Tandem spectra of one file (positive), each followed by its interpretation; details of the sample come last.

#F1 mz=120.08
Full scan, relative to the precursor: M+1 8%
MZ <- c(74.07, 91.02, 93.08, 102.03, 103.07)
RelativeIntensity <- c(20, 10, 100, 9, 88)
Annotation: Ion formula probably C8H10N+. The call may need more than this one scan. Eluted at 15.4 min. Energy setting: 35.

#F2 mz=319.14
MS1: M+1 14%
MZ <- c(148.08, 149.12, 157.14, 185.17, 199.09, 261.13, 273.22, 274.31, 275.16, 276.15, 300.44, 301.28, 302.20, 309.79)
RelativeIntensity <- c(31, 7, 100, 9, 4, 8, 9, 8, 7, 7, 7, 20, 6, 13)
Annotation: Ion formula probably C12H24NaO8+. The call may need more than this one scan. Eluted at 15.4 min. Energy setting: 35.

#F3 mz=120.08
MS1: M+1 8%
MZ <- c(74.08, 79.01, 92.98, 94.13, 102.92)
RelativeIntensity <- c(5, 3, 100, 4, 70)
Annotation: Ion formula probably C8H10N+. The call may need more than this one scan. Eluted at 15.4 min. Energy setting: 35.

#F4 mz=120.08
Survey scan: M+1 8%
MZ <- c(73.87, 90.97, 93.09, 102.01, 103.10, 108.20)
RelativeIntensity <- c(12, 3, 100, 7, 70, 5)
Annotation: Ion formula probably C8H10N+. The call may need more than this one scan. Eluted at 15.5 min. Energy setting: 35.

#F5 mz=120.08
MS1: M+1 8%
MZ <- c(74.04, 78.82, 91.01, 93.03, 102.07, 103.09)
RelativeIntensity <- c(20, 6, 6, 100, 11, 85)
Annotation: Ion formula probably C8H10N+. The call may need more than this one scan. Eluted at 15.5 min. Energy setting: 35.

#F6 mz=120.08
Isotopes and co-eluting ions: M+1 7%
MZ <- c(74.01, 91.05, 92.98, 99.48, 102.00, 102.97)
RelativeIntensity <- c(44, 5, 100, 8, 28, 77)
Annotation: Ion formula probably C8H10N+. The call may need more than this one scan. Eluted at 15.5 min. Energy setting: 35.

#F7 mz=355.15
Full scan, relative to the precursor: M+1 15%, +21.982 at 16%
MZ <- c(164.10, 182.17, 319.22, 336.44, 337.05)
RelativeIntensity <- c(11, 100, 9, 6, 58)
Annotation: Ion formula probably C16H23N2O7+. The call may need more than this one scan. Eluted at 15.6 min. Energy setting: 35.

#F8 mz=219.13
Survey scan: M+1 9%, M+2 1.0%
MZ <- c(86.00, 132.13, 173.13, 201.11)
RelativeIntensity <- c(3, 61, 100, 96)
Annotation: Ion formula probably C9H19N2O4+. The call may need more than this one scan. Eluted at 15.7 min. Energy setting: 35.

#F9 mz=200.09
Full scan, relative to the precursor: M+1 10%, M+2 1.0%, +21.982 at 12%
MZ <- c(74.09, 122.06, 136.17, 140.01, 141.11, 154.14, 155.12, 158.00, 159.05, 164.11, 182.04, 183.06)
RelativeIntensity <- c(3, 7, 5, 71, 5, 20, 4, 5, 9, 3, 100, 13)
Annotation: Ion formula probably C9H14NO4+. The call may need more than this one scan. Eluted at 15.7 min. Energy setting: 35.

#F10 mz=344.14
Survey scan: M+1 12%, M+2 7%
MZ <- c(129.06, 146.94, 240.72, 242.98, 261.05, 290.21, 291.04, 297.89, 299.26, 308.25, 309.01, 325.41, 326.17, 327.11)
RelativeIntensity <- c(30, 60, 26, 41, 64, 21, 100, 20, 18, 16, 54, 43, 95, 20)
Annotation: Ion formula probably C15H22NO8+. The call may need more than this one scan. Eluted at 15.8 min. Energy setting: 35.

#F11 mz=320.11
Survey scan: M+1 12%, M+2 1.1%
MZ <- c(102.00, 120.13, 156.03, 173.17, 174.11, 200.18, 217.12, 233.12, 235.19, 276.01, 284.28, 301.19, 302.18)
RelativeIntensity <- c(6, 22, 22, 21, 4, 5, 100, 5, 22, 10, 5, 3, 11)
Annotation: Ion formula probably C11H18N3O8+. The call may need more than this one scan. (p = 0.76). Eluted at 15.8 min. Energy setting: 35.
Candidates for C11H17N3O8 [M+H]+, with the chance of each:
  Tetrodotoxin, N=C1NC(O)C2C3OC4(O)OC(C(O)C2(N1)C4O)C3(O)CO: 0.23
  NC1=NC(O)C2C3OC4(O)OC(C3O)C(O)C2(N1)C4(O)CO: 0.06
  something else: 0.71

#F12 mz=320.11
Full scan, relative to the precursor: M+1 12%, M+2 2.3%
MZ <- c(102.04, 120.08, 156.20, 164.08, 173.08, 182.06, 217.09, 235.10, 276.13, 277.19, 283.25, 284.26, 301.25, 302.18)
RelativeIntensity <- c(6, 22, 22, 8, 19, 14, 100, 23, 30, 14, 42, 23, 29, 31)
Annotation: Ion formula probably C14H19NNaO6+. The call may need more than this one scan. Eluted at 15.9 min. Energy setting: 35.

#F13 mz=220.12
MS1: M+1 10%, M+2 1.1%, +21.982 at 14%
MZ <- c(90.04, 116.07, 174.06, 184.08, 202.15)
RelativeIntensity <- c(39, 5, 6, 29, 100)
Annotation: Ion formula probably C9H18NO5+. The call may need more than this one scan. Eluted at 15.9 min. Energy setting: 35.

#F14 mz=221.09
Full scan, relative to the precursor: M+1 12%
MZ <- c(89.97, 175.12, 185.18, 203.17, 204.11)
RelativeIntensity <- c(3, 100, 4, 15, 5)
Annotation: Ion formula probably C11H13N2O3+. The call may need more than this one scan. Eluted at 15.9 min. Energy setting: 35.

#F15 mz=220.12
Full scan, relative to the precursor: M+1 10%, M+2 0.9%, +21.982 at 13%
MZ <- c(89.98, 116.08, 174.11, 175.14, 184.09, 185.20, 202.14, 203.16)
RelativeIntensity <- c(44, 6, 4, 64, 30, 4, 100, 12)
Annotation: Ion formula probably C9H18NO5+. The call may need more than this one scan. Eluted at 15.9 min. Energy setting: 35.

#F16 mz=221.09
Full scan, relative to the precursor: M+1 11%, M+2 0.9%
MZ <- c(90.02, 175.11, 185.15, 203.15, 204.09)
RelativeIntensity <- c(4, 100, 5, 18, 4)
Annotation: Ion formula probably C11H13N2O3+. The call may need more than this one scan. Eluted at 15.9 min. Energy setting: 35.

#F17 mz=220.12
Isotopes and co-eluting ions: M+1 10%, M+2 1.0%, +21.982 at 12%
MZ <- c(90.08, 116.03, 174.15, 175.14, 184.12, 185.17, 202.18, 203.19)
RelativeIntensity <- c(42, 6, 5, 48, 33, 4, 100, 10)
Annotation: Ion formula probably C9H18NO5+. The call may need more than this one scan. Eluted at 15.9 min. Energy setting: 35.

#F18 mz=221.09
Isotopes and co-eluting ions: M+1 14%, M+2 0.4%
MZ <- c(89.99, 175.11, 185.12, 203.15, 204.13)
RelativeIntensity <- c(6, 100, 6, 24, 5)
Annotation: Ion formula probably C11H13N2O3+. The call may need more than this one scan. Eluted at 15.9 min. Energy setting: 35.

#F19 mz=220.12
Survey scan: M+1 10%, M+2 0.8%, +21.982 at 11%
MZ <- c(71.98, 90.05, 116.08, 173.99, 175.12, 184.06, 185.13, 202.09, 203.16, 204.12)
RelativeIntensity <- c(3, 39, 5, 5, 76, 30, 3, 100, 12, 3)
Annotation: Ion formula probably C9H18NO5+. The call may need more than this one scan. Eluted at 16.0 min. Energy setting: 35.

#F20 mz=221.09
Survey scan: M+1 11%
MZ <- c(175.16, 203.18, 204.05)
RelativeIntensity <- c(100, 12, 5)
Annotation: Ion formula probably C11H13N2O3+. The call may need more than this one scan. Eluted at 16.0 min. Energy setting: 35.

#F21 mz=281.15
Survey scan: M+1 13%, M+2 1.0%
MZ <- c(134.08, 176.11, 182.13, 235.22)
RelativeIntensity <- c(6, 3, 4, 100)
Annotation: Ion formula probably C14H21N2O4+. The call may need more than this one scan. Eluted at 16.0 min. Energy setting: 35.

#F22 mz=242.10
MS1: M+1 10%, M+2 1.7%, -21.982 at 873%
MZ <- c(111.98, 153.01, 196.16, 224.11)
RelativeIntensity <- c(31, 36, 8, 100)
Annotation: Ion formula probably C9H17NNaO5+. The call may need more than this one scan. Eluted at 16.0 min. Energy setting: 35.

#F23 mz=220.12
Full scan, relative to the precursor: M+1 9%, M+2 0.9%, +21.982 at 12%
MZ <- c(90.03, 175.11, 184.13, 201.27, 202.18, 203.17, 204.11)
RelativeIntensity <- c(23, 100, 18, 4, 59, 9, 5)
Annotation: Ion formula probably C9H18NO5+. The call may need more than this one scan. Eluted at 16.0 min. Energy setting: 35.

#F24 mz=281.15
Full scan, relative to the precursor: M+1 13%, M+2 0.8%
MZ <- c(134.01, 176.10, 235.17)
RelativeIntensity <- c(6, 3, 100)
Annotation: Ion formula probably C14H21N2O4+. The call may need more than this one scan. Eluted at 16.0 min. Energy setting: 35.

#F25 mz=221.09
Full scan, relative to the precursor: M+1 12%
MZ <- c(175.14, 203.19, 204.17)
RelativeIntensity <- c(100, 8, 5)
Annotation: Ion formula probably C11H13N2O3+. The call may need more than this one scan. Eluted at 16.0 min. Energy setting: 35.

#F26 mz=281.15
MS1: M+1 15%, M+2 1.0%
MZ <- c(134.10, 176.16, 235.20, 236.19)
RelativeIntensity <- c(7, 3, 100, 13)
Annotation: Ion formula probably C14H21N2O4+. The call may need more than this one scan. Eluted at 16.1 min. Energy setting: 35.

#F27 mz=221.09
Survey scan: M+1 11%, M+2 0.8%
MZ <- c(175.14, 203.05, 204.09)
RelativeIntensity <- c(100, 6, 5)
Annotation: Ion formula probably C11H13N2O3+. The call may need more than this one scan. Eluted at 16.1 min. Energy setting: 35.

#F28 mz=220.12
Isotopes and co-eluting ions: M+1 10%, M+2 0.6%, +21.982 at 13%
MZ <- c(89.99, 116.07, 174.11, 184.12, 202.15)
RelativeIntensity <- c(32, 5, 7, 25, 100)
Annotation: Ion formula probably C9H18NO5+. The call may need more than this one scan. Eluted at 16.1 min. Energy setting: 35.

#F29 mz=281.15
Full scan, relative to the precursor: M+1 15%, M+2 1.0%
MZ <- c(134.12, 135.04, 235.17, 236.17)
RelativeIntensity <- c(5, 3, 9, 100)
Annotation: Ion formula probably C14H21N2O4+. The call may need more than this one scan. Eluted at 16.1 min. Energy setting: 35.

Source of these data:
Listed for the study as a whole: Medicago truncatula, blank sample
Mass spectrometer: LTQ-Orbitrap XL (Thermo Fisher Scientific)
This injection: tissue: shoot; treatment: Unlabeled; cultivar: Jemalong A17; organism: Medicago truncatula
Data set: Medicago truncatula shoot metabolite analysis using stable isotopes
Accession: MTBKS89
